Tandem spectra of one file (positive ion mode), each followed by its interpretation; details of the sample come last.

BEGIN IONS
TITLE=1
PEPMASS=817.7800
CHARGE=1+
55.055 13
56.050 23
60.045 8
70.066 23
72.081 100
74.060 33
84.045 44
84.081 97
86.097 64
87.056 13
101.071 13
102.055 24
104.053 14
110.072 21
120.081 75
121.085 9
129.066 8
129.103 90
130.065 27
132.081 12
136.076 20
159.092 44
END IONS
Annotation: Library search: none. No confident formula. By mass alone: 159.092 C10H11N2+, 136.076 C8H10NO+, 132.081 C9H10N+, 130.065 C9H8N+, 129.103 C6H13N2O+, 129.066 C5H9N2O2+, 120.081 C8H10N+, 110.072 C5H8N3+, 102.055 C4H8NO2+, 101.071 C4H9N2O+, 87.056 C3H7N2O+, 86.097 C5H12N+, 84.081 C5H10N+, 84.045 C4H6NO+, 74.060 C3H8NO+, 72.081 C4H10N+, 70.066 C4H8N+, 60.045 C2H6NO+, 56.050 C3H6N+, 55.055 C4H7+. tR 4.1 min.

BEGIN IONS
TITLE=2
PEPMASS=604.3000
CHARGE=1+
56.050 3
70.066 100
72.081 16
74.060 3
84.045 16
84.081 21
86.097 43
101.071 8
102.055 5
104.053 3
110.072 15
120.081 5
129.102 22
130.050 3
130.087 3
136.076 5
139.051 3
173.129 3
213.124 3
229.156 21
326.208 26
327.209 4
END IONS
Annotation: Tentative composition C26H46N5O9S+. Another ion of the same compound would help confirm this. Confidence 0.54. tR 2.9 min.
Peaks: m/z 326.208 C16H28N3O4+ | m/z 229.156 C11H21N2O3+ | m/z 136.076 C8H10NO+ | m/z 129.102 C6H13N2O+ | m/z 120.081 C8H10N+ | m/z 110.072 C5H8N3+ | m/z 102.055 C4H8NO2+ | m/z 101.071 C4H9N2O+ | m/z 86.097 C5H12N+ | m/z 84.081 C5H10N+ | m/z 84.045 C4H6NO+ | m/z 72.081 C4H10N+ | m/z 70.066 C4H8N+

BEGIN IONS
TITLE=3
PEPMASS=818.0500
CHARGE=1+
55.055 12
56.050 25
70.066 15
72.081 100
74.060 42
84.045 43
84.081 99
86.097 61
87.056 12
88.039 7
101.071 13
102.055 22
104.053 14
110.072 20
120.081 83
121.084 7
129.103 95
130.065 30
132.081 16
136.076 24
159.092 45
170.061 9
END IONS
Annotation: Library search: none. No confident formula. By mass alone: 159.092 C10H11N2+, 136.076 C8H10NO+, 132.081 C9H10N+, 130.065 C9H8N+, 129.103 C6H13N2O+, 120.081 C8H10N+, 110.072 C5H8N3+, 102.055 C4H8NO2+, 101.071 C4H9N2O+, 88.039 C3H6NO2+, 87.056 C3H7N2O+, 86.097 C5H12N+, 84.081 C5H10N+, 84.045 C4H6NO+, 74.060 C3H8NO+, 72.081 C4H10N+, 70.066 C4H8N+, 56.050 C3H6N+, 55.055 C4H7+. tR 4.0 min.

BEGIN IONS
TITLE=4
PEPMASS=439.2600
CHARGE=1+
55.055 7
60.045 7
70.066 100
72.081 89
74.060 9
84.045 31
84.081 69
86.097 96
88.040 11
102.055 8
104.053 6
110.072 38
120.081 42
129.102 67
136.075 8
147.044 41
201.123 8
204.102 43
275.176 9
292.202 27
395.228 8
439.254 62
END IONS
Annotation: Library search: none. Ranked ion formulas (unconfirmed): C26H35N2O4+, score 0.28. By mass alone: 129.102 C6H13N2O+, 120.081 C8H10N+, 110.072 C5H8N3+, 102.055 C4H8NO2+, 88.040 C3H6NO2+, 86.097 C5H12N+, 84.081 C5H10N+, 84.045 C4H6NO+, 74.060 C3H8NO+, 72.081 C4H10N+, 70.066 C4H8N+, 60.045 C2H6NO+, 55.055 C4H7+. tR 2.8 min.

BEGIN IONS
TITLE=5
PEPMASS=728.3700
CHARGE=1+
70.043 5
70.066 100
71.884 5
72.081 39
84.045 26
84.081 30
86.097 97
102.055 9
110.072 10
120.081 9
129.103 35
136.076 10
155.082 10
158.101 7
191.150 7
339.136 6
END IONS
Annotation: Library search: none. Ranked ion formulas (unconfirmed): C45H50N3O6+, score 0.15. By mass alone: 155.082 C7H11N2O2+, 136.076 C8H10NO+, 129.103 C6H13N2O+, 120.081 C8H10N+, 110.072 C5H8N3+, 102.055 C4H8NO2+, 86.097 C5H12N+, 84.081 C5H10N+, 84.045 C4H6NO+, 72.081 C4H10N+, 70.066 C4H8N+. tR 3.6 min.

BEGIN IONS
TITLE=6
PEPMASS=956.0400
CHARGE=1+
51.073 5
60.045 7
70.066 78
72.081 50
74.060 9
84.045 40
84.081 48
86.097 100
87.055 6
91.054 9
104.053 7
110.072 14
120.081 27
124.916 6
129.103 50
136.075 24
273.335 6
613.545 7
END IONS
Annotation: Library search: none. No confident formula. By mass alone: 129.103 C6H13N2O+, 120.081 C8H10N+, 110.072 C5H8N3+, 91.054 C7H7+, 87.055 C3H7N2O+, 86.097 C5H12N+, 84.081 C5H10N+, 84.045 C4H6NO+, 74.060 C3H8NO+, 72.081 C4H10N+, 70.066 C4H8N+, 60.045 C2H6NO+. tR 4.5 min.

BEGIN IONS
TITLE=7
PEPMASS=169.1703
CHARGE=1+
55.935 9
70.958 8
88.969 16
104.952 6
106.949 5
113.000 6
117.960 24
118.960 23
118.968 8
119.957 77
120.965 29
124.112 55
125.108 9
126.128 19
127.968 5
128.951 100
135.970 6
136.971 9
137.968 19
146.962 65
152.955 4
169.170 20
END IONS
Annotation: Tentative composition C10H21N2+. This spectrum alone may not be enough to confirm it. Some main peaks are unassigned, so the spectrum may be mixed. tR 11.9 min.

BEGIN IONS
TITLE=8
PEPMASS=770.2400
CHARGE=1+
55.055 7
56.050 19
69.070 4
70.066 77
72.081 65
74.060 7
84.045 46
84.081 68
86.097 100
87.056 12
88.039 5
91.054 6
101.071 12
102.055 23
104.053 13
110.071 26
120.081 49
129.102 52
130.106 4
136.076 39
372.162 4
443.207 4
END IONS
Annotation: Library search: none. No confident formula. By mass alone: 136.076 C8H10NO+, 129.102 C6H13N2O+, 120.081 C8H10N+, 110.071 C5H8N3+, 102.055 C4H8NO2+, 101.071 C4H9N2O+, 91.054 C7H7+, 88.039 C3H6NO2+, 87.056 C3H7N2O+, 86.097 C5H12N+, 84.081 C5H10N+, 84.045 C4H6NO+, 74.060 C3H8NO+, 72.081 C4H10N+, 70.066 C4H8N+, 56.050 C3H6N+, 55.055 C4H7+. tR 4.7 min.

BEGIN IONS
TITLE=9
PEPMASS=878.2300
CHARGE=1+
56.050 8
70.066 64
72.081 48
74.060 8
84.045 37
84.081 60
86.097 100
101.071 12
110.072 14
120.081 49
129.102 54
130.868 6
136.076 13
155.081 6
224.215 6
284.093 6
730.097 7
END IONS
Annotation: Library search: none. No confident formula. By mass alone: 136.076 C8H10NO+, 129.102 C6H13N2O+, 120.081 C8H10N+, 110.072 C5H8N3+, 101.071 C4H9N2O+, 86.097 C5H12N+, 84.081 C5H10N+, 84.045 C4H6NO+, 74.060 C3H8NO+, 72.081 C4H10N+, 70.066 C4H8N+, 56.050 C3H6N+. tR 4.4 min.

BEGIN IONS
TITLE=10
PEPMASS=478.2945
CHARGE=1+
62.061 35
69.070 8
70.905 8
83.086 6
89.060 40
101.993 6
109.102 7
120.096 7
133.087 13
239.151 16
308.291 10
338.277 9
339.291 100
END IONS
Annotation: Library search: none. No confident formula. By mass alone: 133.087 C6H13O3+, 109.102 C8H13+, 89.060 C4H9O2+, 83.086 C6H11+, 69.070 C5H9+, 62.061 C2H8NO+. tR 7.6 min.

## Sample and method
Organism: Mus musculus
Acquired on: Q Exactive
Sample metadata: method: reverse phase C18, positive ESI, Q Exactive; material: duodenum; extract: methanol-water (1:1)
Study: ABX 3D Mouse Plates 1-16
Tags: 3DMouse
Accession: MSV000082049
